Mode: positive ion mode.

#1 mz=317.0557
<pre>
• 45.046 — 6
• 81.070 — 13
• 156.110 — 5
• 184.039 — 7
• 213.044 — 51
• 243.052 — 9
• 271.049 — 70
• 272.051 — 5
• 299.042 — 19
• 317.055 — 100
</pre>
Tentative formulas, best first: C10H13N4O6S+, score 0.14. Neutral losses: CH2O2 to 271.049. Small ions: 81.070 C6H9+. Elutes at 3703 s.

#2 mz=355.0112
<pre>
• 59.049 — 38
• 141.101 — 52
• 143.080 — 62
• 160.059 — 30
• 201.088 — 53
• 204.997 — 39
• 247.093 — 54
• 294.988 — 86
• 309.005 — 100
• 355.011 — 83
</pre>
Neutral losses: CH2O2 to 309.005. Small ions: 59.049 C3H7O+. Elutes at 3706 s.

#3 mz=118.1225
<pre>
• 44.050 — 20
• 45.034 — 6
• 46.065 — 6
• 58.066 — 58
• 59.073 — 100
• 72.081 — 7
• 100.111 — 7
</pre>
[M+H]+ of C6H15NO, probably N,N-Diethylethanolamine, CCN(CC)CCO. Estimated probability 0.80. Elutes at 3707 s.
Ranked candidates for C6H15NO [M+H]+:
  0.80 N,N-Diethylethanolamine, CCN(CC)CCO
  0.20 not listed
Peaks:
  44.050 C2H6N+
  45.034 C2H5O+
  46.065 C2H8N+
  58.066 C3H8N+
  72.081 C4H10N+
  100.111 C6H14N+

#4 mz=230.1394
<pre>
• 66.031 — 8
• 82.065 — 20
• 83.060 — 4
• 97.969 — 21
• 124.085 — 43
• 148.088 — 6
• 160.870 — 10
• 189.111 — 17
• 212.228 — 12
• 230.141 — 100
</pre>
Ion formula C12H16N5+; adduct and structure open. A better scan would help confirm this. Elutes at 3708 s.

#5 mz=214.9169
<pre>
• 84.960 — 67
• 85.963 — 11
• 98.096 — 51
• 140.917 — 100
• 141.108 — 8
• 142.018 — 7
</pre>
Ion formula probably C3H2Cl2N2O3P+. Some main peaks are unassigned, so the spectrum may be mixed. Elutes at 3713 s.

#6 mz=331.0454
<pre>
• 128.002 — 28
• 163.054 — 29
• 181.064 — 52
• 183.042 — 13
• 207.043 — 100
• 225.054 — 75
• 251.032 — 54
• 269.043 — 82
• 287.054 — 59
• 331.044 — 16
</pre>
Reads as calcium adduct ion (CaC10H15N2O8+). A better scan would help confirm this. Estimated probability 0.77. Elutes at 3713 s.

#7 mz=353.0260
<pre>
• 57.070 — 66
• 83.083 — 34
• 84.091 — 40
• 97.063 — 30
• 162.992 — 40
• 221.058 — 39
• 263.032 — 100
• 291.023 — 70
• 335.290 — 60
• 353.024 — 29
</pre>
Ion formula probably C16H10NaO8+. Some main peaks are unassigned, so the spectrum may be mixed. Elutes at 3715 s.

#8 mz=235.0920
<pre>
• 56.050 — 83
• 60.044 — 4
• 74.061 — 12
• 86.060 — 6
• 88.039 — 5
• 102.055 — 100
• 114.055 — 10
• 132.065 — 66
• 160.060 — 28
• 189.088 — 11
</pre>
[M+H]+ of C8H14N2O6, probably Ethylenediaminetriacetic acid, O=C(O)CNCCN(CC(=O)O)CC(=O)O. Estimated probability 0.70. Elutes at 3719 s.
Ranked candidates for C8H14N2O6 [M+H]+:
  0.70 Ethylenediaminetriacetic acid, O=C(O)CNCCN(CC(=O)O)CC(=O)O
  0.30 not listed
Peaks:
  56.050 C3H6N+
  60.044 C2H6NO+
  74.061 C3H8NO+
  86.060 C4H8NO+
  88.039 C3H6NO2+
  102.055 C4H8NO2+
  114.055 C5H8NO2+
  132.065 C5H10NO3+
  160.060 C6H10NO4+
  189.088 C7H13N2O4+

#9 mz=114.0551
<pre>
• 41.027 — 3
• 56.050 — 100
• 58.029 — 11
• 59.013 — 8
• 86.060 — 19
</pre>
Likely formula C5H7NO2 ([M+H]+, ion C5H8NO2+). Estimated probability 0.87. Elutes at 3720 s.
Ranked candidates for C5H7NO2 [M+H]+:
  0.18 N-Methylsuccinimide, CN1C(=O)CCC1=O
  0.03 2-ethylidene-1,3-oxazolidin-4-one, CC=C1NC(=O)CO1
  0.79 not listed
Peaks:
  56.050 C3H6N+
  58.029 C2H4NO+
  59.013 C2H3O2+
  86.060 C4H8NO+

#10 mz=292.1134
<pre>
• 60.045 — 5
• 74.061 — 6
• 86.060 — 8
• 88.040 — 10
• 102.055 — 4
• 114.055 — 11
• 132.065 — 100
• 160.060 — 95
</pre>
[M+H]+ of C10H17N3O7; best candidate, uncertain: NC(=O)CN(CCN(CC(=O)O)CC(=O)O)CC(=O)O. Likely class: Carboxylic acids and derivatives. Estimated probability 0.69. Elutes at 3733 s.
Ranked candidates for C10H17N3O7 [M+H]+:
  0.69 NC(=O)CN(CCN(CC(=O)O)CC(=O)O)CC(=O)O
  0.31 not listed
Peaks:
  60.045 C2H6NO+
  74.061 C3H8NO+
  86.060 C4H8NO+
  88.040 C3H6NO2+
  114.055 C5H8NO2+
  132.065 C5H10NO3+
  160.060 C6H10NO4+

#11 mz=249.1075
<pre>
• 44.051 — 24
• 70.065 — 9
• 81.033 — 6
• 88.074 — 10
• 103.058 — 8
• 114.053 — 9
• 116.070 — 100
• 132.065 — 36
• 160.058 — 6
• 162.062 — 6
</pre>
[M+H]+ of C9H16N2O6; a weak lead is 2-[2-[bis(carboxymethyl)amino]ethyl-methylamino]acetic acid, CN(CCN(CC(=O)O)CC(=O)O)CC(=O)O or something close to it. Estimated probability 0.51. Elutes at 3735 s.
Ranked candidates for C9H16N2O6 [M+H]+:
  0.30 2-[2-[bis(carboxymethyl)amino]ethyl-methylamino]acetic acid, CN(CCN(CC(=O)O)CC(=O)O)CC(=O)O
  0.06 CC(NCCN(CC(=O)O)CC(=O)O)C(=O)O (in silico)
  0.64 not listed
Peaks:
  70.065 C4H8N+
  81.033 C5H5O+
  116.070 C5H10NO2+
  132.065 C5H10NO3+

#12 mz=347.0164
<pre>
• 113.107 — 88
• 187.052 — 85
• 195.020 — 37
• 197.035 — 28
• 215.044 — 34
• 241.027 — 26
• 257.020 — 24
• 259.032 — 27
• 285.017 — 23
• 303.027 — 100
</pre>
Neutral losses: CO2 to 303.027. Small ions: 113.107 C6H13N2+. Elutes at 3741 s.

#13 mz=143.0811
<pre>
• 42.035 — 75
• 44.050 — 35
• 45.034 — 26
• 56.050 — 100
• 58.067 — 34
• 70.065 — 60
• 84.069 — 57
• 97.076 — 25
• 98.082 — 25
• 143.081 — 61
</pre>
Likely formula C6H10N2O2 ([M+H]+, ion C6H11N2O2+). Estimated probability 0.74. Elutes at 3742 s.
Peaks:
  42.035 C2H4N+
  44.050 C2H6N+
  45.034 C2H5O+
  56.050 C3H6N+
  70.065 C4H8N+
  97.076 C5H9N2+
  143.081 precursor

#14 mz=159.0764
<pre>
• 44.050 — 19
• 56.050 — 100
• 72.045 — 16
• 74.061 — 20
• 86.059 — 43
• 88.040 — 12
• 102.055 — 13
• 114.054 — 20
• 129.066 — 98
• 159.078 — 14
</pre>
Likely formula C6H10N2O3 ([M+H]+, ion C6H11N2O3+). Estimated probability 0.86. Elutes at 3743 s.
Peaks:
  44.050 C2H6N+
  56.050 C3H6N+
  72.045 C3H6NO+
  74.061 C3H8NO+
  88.040 C3H6NO2+
  102.055 C4H8NO2+
  129.066 C5H9N2O2+
  159.078 precursor

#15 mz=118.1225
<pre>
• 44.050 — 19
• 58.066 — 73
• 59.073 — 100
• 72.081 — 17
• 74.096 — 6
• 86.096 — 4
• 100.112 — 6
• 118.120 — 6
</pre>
[M+H]+ of C6H15NO, probably N,N-Diethylethanolamine, CCN(CC)CCO. Estimated probability 0.80. Elutes at 3747 s.
Ranked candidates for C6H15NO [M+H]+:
  0.80 N,N-Diethylethanolamine, CCN(CC)CCO
  0.20 not listed
Peaks:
  44.050 C2H6N+
  58.066 C3H8N+
  72.081 C4H10N+
  74.096 C4H12N+
  100.112 C6H14N+

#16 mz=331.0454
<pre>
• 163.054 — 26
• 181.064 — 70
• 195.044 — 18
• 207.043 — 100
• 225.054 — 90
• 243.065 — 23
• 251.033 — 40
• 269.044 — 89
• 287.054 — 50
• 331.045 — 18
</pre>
Reads as calcium adduct ion (CaC10H15N2O8+). Estimated probability 0.79. Elutes at 3751 s.

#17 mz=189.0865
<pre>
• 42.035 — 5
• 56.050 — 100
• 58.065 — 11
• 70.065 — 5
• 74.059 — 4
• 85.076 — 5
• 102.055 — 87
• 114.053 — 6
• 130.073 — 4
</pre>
Likely formula C7H12N2O4 ([M+H]+, ion C7H13N2O4+). Estimated probability 0.84. Elutes at 3758 s.
Ranked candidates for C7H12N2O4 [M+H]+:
  0.36 2-[3-(carboxymethyl)imidazolidin-1-yl]acetic acid, O=C(O)CN1CCN(CC(=O)O)C1
  0.64 not listed
Peaks:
  56.050 C3H6N+
  58.065 C3H8N+
  70.065 C4H8N+
  74.059 C3H8NO+
  85.076 C4H9N2+
  102.055 C4H8NO2+

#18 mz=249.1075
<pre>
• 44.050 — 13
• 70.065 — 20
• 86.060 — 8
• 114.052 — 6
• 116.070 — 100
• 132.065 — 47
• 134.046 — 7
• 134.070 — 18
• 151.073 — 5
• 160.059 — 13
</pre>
[M+H]+ of C9H16N2O6; a weak lead is 2-[2-[bis(carboxymethyl)amino]ethyl-methylamino]acetic acid, CN(CCN(CC(=O)O)CC(=O)O)CC(=O)O or something close to it. Estimated probability 0.51. Elutes at 3768 s.
Ranked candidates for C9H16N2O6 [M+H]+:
  0.30 2-[2-[bis(carboxymethyl)amino]ethyl-methylamino]acetic acid, CN(CCN(CC(=O)O)CC(=O)O)CC(=O)O
  0.06 CC(NCCN(CC(=O)O)CC(=O)O)C(=O)O (in silico)
  0.64 not listed
Peaks:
  44.050 C2H6N+
  70.065 C4H8N+
  86.060 C4H8NO+
  116.070 C5H10NO2+
  132.065 C5H10NO3+
  160.059 C6H10NO4+

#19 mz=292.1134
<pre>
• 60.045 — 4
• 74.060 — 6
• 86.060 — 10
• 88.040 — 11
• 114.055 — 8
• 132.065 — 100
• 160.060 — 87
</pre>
[M+H]+ of C10H17N3O7; best candidate, uncertain: NC(=O)CN(CCN(CC(=O)O)CC(=O)O)CC(=O)O. Estimated probability 0.69. Elutes at 3770 s.
Ranked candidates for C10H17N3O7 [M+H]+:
  0.69 NC(=O)CN(CCN(CC(=O)O)CC(=O)O)CC(=O)O
  0.31 not listed
Peaks:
  60.045 C2H6NO+
  74.060 C3H8NO+
  86.060 C4H8NO+
  88.040 C3H6NO2+
  114.055 C5H8NO2+
  132.065 C5H10NO3+
  160.060 C6H10NO4+

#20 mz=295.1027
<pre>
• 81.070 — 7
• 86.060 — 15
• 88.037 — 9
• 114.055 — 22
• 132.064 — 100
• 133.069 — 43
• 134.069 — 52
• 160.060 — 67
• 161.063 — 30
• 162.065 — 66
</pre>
Tentative formulas, best first: C12H15N4O5+, score 0.33. Small ions: 114.055 C5H8NO2+, 86.060 C4H8NO+, 81.070 C6H9+. Elutes at 3771 s.

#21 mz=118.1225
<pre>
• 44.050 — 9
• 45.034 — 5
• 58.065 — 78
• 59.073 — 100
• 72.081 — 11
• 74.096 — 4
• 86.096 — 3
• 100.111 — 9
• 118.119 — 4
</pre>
[M+H]+ of C6H15NO, probably N,N-Diethylethanolamine, CCN(CC)CCO. Likely class: Organonitrogen compounds. Estimated probability 0.80. Elutes at 3773 s.
Ranked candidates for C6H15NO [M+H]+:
  0.80 N,N-Diethylethanolamine, CCN(CC)CCO
  0.20 not listed
Peaks:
  44.050 C2H6N+
  45.034 C2H5O+
  58.065 C3H8N+
  72.081 C4H10N+
  74.096 C4H12N+
  100.111 C6H14N+

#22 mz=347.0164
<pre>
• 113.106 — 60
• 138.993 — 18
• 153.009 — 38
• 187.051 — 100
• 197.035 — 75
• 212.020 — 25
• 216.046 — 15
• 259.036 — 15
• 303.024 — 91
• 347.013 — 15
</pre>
Tentative formulas, best first: C15H11N2O4S2+, score 0.12. Elutes at 3776 s.

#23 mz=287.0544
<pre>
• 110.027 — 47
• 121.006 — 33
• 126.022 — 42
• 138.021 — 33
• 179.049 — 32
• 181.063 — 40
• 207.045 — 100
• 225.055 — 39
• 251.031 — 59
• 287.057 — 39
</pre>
Ion formula C15H11O6+; adduct and structure open. A better scan would help confirm this. Some main peaks are unassigned, so the spectrum may be mixed. Elutes at 3779 s.

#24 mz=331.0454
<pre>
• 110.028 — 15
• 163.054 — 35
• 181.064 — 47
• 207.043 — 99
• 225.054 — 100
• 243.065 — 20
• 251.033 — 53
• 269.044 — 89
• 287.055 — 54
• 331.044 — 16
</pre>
Reads as calcium adduct ion (CaC10H15N2O8+). A better scan would help confirm this. Estimated probability 0.71. Elutes at 3783 s.

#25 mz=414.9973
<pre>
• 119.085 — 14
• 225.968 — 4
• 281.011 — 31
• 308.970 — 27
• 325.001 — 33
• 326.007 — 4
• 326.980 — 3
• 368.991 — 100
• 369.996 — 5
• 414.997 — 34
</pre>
Tentative formulas, best first: C15H16BrN2O5S+, score 0.09. Neutral losses: CH2O2 to 368.991. Small ions: 119.085 C9H11+. Elutes at 3789 s.

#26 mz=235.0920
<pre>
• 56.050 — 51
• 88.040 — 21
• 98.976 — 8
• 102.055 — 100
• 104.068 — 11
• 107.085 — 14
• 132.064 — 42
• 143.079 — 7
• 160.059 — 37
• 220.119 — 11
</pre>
[M+H]+ of C8H14N2O6; best candidate, uncertain: Ethylenediaminetriacetic acid, O=C(O)CNCCN(CC(=O)O)CC(=O)O. Estimated probability 0.68. Elutes at 3793 s.
Ranked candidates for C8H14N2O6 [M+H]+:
  0.68 Ethylenediaminetriacetic acid, O=C(O)CNCCN(CC(=O)O)CC(=O)O
  0.32 not listed
Peaks:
  56.050 C3H6N+
  88.040 C3H6NO2+
  102.055 C4H8NO2+
  160.059 C6H10NO4+

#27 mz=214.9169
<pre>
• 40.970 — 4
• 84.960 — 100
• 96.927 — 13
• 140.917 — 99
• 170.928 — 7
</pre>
Reads as inorganic or metal-containing ion. Estimated probability 0.80. Elutes at 3795 s.

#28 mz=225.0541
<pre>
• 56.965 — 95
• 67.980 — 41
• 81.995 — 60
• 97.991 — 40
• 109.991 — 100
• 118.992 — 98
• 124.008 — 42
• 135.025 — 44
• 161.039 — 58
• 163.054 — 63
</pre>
Reads as calcium adduct ion (CaC8H13N2O3+). A better scan would help confirm this. Estimated probability 0.71. Elutes at 3797 s.

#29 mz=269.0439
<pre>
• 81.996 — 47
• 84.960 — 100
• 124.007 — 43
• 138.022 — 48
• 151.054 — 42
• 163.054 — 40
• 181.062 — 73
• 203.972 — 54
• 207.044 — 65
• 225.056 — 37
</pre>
Reads as calcium adduct ion (CaC9H13N2O5+). Estimated probability 0.86. Elutes at 3799 s.

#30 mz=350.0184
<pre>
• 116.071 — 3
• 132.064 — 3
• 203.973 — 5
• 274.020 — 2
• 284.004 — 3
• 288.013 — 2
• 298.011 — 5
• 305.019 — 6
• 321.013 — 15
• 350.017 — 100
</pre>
Ion formula probably C17H10ClNNaO4+. Elutes at 3801 s.

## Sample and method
Species: Homo sapiens
Mass spectrometer: 6545 Q-TOF LC/MS
Sample: dose: 8 uL injection
Study: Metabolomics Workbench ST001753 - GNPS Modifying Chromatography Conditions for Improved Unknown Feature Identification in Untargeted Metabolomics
